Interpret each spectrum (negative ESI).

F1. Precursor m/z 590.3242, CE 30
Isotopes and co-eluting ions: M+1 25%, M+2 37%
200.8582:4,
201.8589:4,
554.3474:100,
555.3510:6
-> [M+Cl]- of C33H49NO6; probably Phe-CA, CC(CCC(=O)NC(Cc1ccccc1)C(=O)O)C1CCC2C3C(O)CC4CC(O)CCC4(C)C3CC(O)C12C or a near isomer. Class: Steroids and steroid derivatives. RT 304 s.
Peak formulas, by exact mass: 554.3474 C33H48NO6- loss of HCl
Candidates for C33H49NO6 [M+Cl]-, with the chance of each: Phe-CA, CC(CCC(=O)NC(Cc1ccccc1)C(=O)O)C1CCC2C3C(O)CC4CC(O)CCC4(C)C3CC(O)C12C, p=31% | something else, p=69%

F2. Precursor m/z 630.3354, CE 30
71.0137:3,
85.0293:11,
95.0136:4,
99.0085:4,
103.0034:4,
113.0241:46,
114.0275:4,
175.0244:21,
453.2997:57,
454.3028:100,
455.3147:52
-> Losses from the precursor: C6H8O6 to 454.3028. Formula: undetermined. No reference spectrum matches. RT 305 s.

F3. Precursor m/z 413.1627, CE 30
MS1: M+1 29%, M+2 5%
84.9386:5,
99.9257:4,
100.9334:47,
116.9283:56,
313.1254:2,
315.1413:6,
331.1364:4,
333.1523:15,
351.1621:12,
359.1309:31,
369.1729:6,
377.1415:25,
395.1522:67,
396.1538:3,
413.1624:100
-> Losses from the precursor: H2O to 395.1522, 2 H2O to 377.1415, 3 H2O to 359.1309. Formula: undetermined. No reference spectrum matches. RT 305 s.

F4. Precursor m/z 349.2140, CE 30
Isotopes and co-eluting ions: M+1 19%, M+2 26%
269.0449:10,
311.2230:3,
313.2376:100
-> Likely formula C18H34O4 ([M+Cl]-, ion C18H34ClO4-). Class: Fatty Acyls. RT 305 s.
Peak formulas, by exact mass: 313.2376 C18H33O4- loss of HCl
Candidates for C18H34O4 [M+Cl]-, with the chance of each: 9-hydroxy-9-(5-pentyloxolan-2-yl)nonanoic acid, CCCCCC1CCC(C(O)CCCCCCCC(=O)O)O1, p=10% | something else, p=90%

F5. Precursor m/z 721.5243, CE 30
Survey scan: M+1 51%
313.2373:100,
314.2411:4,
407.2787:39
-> Tentative composition C42H73O9-. RT 305 s.
Peak formulas, by exact mass: 313.2373 C18H33O4- | 407.2787 C24H39O5-

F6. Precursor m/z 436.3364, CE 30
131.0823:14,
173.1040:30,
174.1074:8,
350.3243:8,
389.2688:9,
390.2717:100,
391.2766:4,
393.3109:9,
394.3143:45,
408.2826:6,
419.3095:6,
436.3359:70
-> Tentative composition C24H43N4O3-. The selected precursor is its M+1 isotope peak. The spectrum may be mixed. RT 305 s.

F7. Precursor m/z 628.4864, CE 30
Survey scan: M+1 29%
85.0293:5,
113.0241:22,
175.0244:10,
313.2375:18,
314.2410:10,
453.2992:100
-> Composition C36H67O8-; not identified further. The selected precursor is its M+1 isotope peak. RT 306 s.

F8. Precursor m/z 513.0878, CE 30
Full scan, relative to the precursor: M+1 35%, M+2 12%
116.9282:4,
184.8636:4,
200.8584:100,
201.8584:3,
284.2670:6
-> Likely inorganic or metal-containing ion. RT 306 s.

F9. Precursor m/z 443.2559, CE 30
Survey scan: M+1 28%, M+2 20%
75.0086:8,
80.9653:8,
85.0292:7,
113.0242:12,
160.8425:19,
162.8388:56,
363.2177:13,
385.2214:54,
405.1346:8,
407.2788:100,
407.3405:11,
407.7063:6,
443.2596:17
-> [M+Cl]- of C24H40O5; best candidate, uncertain: cholic acid, CC(CCC(=O)O)C1CCC2C3C(O)CC4CC(O)CCC4(C)C3CC(O)C12C. RT 307 s.

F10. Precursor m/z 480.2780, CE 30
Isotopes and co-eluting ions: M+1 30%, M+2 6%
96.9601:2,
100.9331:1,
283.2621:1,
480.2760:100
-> Tentative composition C26H42NO5S-. Another ion of the same compound would help confirm this. RT 307 s.

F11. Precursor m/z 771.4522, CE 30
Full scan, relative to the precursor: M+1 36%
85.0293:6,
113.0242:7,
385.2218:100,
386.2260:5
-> Possibly a dimer of the ion at 385.2218. Formula: undetermined. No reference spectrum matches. RT 308 s.

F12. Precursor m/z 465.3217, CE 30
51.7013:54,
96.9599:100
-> Tentative composition C27H45O6-. A better scan would help confirm this. The spectrum may be mixed. RT 308 s.

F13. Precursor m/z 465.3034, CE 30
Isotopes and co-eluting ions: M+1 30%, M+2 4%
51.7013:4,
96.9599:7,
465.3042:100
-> Likely formula C27H46O4S ([M-H]-, ion C27H45O4S-). Class: Steroids and steroid derivatives. A better scan would help confirm this. RT 308 s.
Peak formulas, by exact mass: 96.9599 HO4S- | 465.3042 precursor
Candidates for C27H46O4S [M-H]-, with the chance of each: cholesterol sulfate, CC(C)CCCC(C)C1CCC2C3CC=C4CC(OS(=O)(=O)O)CCC4(C)C3CCC12C, p=32% | CC(C)CCCC(C)C1CCC2C3CC=C4C(OS(=O)(=O)O)CCCC4(C)C3CCC12C, p=12% | CC(CCC(C)(C)C)C1CCC2C3CC=C4CC(OS(=O)(=O)O)CCC4(C)C3CCC12C, p=8% | CC(C)CCCC(C)C1CC2C3CC=C4CC(OS(=O)(=O)O)CCC4(C)C3CCC2(C)C1, p=6% | CC(C)CCCC(C)C1CCC2C3CC=C4CCCC(OS(=O)(=O)O)C4(C)C3CCC12C, p=4% | something else, p=38%

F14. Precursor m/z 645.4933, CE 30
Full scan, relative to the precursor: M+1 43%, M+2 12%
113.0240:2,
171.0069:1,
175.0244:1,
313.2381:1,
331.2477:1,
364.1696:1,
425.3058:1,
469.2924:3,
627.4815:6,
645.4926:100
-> Likely formula C36H70O9 ([M-H]-, ion C36H69O9-). A better scan would help confirm this. RT 308 s.
Peak formulas, by exact mass: 113.0240 C5H5O3- | 175.0244 C6H7O6- | 313.2381 C18H33O4- | 331.2477 C18H35O5- | 627.4815 C36H67O8- loss of H2O | 645.4926 precursor
Candidates for C36H70O9 [M-H]-, with the chance of each: O=C(O)CCCCCCCC(O)C(O)CCCCCCCCOC(=O)CCCCCCCC(O)C(O)CCCCCCCCO, p=17% | O=C(O)CCCCCCCC(OC(CCCCCCCC(=O)O)C(O)CCCCCCCCO)C(O)CCCCCCCCO (in silico), p=3% | something else, p=80%

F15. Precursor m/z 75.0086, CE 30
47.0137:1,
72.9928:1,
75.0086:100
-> Composition C2H3O3-; not identified further. A better scan would help confirm this. RT 309 s.

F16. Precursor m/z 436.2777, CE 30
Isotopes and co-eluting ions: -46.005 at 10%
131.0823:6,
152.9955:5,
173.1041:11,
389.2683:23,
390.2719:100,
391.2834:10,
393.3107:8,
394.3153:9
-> Composition C25H39O6-; not identified further. The selected precursor is its M+1 isotope peak. RT 310 s.

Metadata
Organism: Mus musculus
MS platform: Thermo Orbitrap Exploris 120
Material: ileal contents
Strain: C57BL/6J
Time: 8 weeks
Treatment: sodium fluoride (gavage)
Dose: 24 mg/kg
Extract: 80% methanol-water
Data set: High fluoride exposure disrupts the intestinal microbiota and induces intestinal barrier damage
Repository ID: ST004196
